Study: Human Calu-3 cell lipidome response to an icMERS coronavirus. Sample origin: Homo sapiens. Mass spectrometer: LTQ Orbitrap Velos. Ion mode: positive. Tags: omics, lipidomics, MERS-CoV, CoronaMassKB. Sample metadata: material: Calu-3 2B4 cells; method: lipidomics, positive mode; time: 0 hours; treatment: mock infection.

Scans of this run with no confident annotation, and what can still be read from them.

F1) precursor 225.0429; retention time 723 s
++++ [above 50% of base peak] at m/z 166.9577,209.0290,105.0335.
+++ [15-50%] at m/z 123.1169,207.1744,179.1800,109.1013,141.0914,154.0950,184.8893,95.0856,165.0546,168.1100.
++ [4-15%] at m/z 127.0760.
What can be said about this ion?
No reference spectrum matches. Formula: undetermined. Small ions: 127.0760 C7H11O2+.

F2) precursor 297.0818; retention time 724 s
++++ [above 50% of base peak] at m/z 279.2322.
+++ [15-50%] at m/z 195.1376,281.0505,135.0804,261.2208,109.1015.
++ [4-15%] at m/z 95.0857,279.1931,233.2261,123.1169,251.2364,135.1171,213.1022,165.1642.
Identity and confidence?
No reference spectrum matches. Formula: undetermined. Small ions: 95.0857 C7H11+.

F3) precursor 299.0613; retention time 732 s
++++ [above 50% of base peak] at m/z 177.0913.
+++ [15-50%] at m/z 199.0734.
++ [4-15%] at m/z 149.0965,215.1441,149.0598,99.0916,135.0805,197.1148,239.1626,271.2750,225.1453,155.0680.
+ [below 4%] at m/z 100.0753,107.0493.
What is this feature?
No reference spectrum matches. Formula: undetermined.

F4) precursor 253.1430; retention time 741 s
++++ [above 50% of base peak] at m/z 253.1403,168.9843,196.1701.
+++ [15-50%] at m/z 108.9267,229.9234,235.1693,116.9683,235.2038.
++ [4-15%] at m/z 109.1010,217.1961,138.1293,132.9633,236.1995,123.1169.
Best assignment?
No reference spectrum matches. Formula: undetermined. Small ions: 123.1169 C9H15+, 109.1010 C8H13+.

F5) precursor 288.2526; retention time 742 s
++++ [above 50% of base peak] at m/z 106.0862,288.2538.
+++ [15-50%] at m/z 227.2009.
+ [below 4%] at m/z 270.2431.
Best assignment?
Likely Lauryl diethanolamide, CCCCCCCCCCCC(=O)N(CCO)CCO or a close isomer (C16H33NO3, [M+H]+). Likely class: Fatty Acyls.
Assigned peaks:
106.0862 C4H12NO2+
227.2009 C14H27O2+ (C2H7NO lost)
288.2538 C16H34NO3+ precursor
Chance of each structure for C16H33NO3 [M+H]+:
Lauryl diethanolamide, CCCCCCCCCCCC(=O)N(CCO)CCO, p=43%
other, p=57%

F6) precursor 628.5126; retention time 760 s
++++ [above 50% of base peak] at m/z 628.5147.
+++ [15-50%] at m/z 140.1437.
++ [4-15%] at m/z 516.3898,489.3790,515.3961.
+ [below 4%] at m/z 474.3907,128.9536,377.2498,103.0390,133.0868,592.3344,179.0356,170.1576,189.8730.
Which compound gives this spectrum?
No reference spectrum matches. Tentative formulas, best first: C36H70NO7+ (68% of fragment height). Under C36H70NO7+: assigned ions: 516.3898 C28H54NO7+, 515.3961 C29H55O7+, 489.3790 C27H53O7+, 140.1437 C9H18N+, 103.0390 C4H7O3+.

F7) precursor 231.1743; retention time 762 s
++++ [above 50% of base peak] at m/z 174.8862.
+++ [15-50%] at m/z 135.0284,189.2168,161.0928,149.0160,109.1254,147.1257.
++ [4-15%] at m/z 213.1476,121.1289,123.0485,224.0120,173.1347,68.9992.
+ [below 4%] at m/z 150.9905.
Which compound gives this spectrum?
Ion formula C16H23O+; adduct and structure open. This scan alone may not settle the call. Some main peaks are unassigned, so the spectrum may be mixed.

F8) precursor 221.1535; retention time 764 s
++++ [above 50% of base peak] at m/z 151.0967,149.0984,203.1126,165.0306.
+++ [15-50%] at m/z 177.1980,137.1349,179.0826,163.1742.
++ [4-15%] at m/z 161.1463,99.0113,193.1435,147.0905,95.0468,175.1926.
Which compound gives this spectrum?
Ion formula C14H21O2+; adduct and structure open. This scan alone may not settle the call. Some main peaks are unassigned, so the spectrum may be mixed.

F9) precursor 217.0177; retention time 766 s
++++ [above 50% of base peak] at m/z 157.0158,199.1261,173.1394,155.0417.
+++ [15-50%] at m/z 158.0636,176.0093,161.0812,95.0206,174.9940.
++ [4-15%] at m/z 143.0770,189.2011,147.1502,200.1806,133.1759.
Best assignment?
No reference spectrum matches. Formula: undetermined.

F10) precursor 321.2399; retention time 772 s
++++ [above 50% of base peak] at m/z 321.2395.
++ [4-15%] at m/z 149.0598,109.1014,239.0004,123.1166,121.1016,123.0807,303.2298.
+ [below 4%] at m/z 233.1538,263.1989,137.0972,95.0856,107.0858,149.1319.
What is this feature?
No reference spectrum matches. Formula: undetermined. Mass differences fit H2O to 303.2298. Small ions: 149.1319 C11H17+, 123.1166 C9H15+, 121.1016 C9H13+, 109.1014 C8H13+, 107.0858 C8H11+, 95.0856 C7H11+.

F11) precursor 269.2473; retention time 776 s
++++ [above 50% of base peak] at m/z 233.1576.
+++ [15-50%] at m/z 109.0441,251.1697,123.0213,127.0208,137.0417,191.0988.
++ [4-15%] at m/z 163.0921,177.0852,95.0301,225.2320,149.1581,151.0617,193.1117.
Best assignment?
Ion formula C17H33O2+; adduct and structure open. This scan alone may not settle the call. Some main peaks are unassigned, so the spectrum may be mixed.

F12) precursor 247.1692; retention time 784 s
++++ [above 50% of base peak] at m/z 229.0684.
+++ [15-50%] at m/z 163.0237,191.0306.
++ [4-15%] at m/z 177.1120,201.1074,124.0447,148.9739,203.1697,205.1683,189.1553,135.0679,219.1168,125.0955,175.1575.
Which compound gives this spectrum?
Ion formula C16H23O2+; adduct and structure open. This scan alone may not settle the call. Some main peaks are unassigned, so the spectrum may be mixed.

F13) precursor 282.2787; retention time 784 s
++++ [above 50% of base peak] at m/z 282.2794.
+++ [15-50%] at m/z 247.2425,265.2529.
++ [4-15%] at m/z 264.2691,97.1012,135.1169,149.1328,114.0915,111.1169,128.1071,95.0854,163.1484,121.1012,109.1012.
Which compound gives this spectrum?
Tentatively the lipid FA 18:1 amide (C18H35NO, [M+H]+).
Assigned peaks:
95.0854 C7H11+
97.1012 C7H13+
109.1012 C8H13+
111.1169 C8H15+
114.0915 C6H12NO+
121.1012 C9H13+
128.1071 C7H14NO+
135.1169 C10H15+
149.1328 C11H17+
247.2425 C18H31+ (H2O + NH3 lost)
264.2691 C18H34N+ (H2O lost)
265.2529 C18H33O+ (NH3 lost)
282.2794 C18H36NO+ precursor

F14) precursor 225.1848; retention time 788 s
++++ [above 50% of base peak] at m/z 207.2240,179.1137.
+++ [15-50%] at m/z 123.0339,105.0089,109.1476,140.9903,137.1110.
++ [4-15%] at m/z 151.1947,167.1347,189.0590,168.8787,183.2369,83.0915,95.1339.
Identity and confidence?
Ion formula C14H25O2+; adduct and structure open. This scan alone may not settle the call. Some main peaks are unassigned, so the spectrum may be mixed.

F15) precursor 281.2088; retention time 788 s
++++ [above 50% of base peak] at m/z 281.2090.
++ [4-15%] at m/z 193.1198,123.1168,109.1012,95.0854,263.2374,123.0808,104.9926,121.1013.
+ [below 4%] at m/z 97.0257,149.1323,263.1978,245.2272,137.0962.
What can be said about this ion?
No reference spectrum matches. Formula: undetermined.

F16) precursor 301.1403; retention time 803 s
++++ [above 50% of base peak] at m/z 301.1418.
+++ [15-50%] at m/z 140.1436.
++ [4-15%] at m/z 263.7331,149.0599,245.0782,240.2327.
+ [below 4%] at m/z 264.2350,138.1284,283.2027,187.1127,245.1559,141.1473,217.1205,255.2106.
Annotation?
Ion formula probably C16H22NaO4+.

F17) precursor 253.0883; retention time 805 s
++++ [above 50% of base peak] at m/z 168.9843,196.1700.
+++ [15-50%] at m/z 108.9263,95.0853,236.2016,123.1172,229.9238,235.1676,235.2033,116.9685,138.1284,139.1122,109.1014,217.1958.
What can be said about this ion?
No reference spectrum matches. Formula: undetermined. Small ions: 139.1122 C9H15O+, 123.1172 C9H15+, 109.1014 C8H13+, 95.0853 C7H11+.

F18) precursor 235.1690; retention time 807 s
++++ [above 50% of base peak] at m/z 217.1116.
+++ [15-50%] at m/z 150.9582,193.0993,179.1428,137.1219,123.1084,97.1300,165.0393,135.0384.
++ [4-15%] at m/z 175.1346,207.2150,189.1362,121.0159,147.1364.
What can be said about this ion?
Ion formula C15H23O2+; adduct and structure open. This scan alone may not settle the call. Some main peaks are unassigned, so the spectrum may be mixed.

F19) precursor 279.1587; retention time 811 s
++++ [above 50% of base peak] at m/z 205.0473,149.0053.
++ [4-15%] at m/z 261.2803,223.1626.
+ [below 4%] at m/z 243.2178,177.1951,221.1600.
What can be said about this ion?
Ion formula C16H23O4+; adduct and structure open. This scan alone may not settle the call. Some main peaks are unassigned, so the spectrum may be mixed.

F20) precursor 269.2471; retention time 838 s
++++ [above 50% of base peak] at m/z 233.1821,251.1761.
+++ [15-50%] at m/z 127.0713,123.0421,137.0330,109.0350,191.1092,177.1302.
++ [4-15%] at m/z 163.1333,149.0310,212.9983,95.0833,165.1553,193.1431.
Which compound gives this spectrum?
Ion formula C17H33O2+; adduct and structure open. This scan alone may not settle the call. Some main peaks are unassigned, so the spectrum may be mixed.

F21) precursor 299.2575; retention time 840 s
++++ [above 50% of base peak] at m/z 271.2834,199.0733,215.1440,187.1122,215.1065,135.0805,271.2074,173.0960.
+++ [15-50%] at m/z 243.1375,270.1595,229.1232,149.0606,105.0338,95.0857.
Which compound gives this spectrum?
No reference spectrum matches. Formula: undetermined. Small ions: 95.0857 C7H11+.

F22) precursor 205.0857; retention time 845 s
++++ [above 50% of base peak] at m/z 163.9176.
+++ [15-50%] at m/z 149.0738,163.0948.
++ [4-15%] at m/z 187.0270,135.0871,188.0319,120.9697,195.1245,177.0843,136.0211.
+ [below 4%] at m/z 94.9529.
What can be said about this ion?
Ion formula probably C12H13O3+. This scan alone may not settle the call. Some main peaks are unassigned, so the spectrum may be mixed.

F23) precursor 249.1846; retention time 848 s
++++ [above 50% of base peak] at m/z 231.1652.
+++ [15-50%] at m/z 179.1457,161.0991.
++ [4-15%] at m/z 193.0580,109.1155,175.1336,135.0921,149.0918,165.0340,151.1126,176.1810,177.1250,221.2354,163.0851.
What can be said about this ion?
Ion formula C16H25O2+; adduct and structure open. This scan alone may not settle the call. Some main peaks are unassigned, so the spectrum may be mixed.

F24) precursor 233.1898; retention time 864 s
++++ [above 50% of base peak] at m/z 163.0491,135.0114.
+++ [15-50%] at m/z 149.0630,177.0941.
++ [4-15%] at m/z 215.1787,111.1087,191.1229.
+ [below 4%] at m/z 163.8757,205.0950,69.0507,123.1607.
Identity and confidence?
Ion formula C16H25O+; adduct and structure open. This scan alone may not settle the call. Some main peaks are unassigned, so the spectrum may be mixed.

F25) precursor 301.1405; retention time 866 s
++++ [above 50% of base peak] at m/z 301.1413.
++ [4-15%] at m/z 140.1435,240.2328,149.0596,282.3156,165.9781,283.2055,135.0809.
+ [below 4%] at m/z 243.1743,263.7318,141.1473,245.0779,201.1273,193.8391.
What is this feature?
Ion formula probably C16H22NaO4+. This scan alone may not settle the call.

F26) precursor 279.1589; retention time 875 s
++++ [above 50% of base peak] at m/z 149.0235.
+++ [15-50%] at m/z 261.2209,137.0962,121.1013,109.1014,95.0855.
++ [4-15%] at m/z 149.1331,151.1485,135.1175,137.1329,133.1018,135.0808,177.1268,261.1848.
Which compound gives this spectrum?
Likely formula C16H22O4 ([M+H]+, ion C16H23O4+). Likely class: Benzene and substituted derivatives.
Assigned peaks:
95.0855 C7H11+
109.1014 C8H13+
121.1013 C9H13+
133.1018 C10H13+
135.0808 C9H11O+
135.1175 C10H15+
137.0962 C9H13O+
137.1329 C10H17+
149.0235 C8H5O3+
149.1331 C11H17+
151.1485 C11H19+
177.1268 C12H17O+
Chance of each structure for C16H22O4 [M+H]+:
Dibutyl phthalate, CCCCOC(=O)c1ccccc1C(=O)OCCCC, p=15%
Diisobutyl phthalate, CC(C)COC(=O)c1ccccc1C(=O)OCC(C)C, p=4%
other, p=81%

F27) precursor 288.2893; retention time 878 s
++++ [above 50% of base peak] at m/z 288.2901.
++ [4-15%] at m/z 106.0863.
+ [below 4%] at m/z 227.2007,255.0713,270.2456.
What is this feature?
Ion formula C17H38NO2+; adduct and structure open.
Assigned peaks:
106.0863 C4H12NO2+
288.2901 C17H38NO2+ precursor
Chance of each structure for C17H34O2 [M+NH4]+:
Methyl hexadecanoate, CCCCCCCCCCCCCCCC(=O)OC, p=30%
FA 17:0, CCCCCCCCCCCCCCCCC(=O)O, p=11%
other, p=59%

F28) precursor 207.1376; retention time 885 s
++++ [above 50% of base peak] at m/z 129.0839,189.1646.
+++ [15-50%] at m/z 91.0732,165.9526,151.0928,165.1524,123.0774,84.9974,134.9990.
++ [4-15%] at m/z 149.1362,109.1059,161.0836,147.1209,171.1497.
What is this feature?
Ion formula C13H19O2+; adduct and structure open. This scan alone may not settle the call. Some main peaks are unassigned, so the spectrum may be mixed.

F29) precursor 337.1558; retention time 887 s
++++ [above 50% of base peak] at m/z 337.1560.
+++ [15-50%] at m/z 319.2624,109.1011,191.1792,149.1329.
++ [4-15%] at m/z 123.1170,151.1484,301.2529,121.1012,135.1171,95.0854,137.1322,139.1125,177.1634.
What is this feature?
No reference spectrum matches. Formula: undetermined. Small ions: 151.1484 C11H19+, 149.1329 C11H17+, 139.1125 C9H15O+, 137.1322 C10H17+, 135.1171 C10H15+, 123.1170 C9H15+, 121.1012 C9H13+, 109.1011 C8H13+, 95.0854 C7H11+.
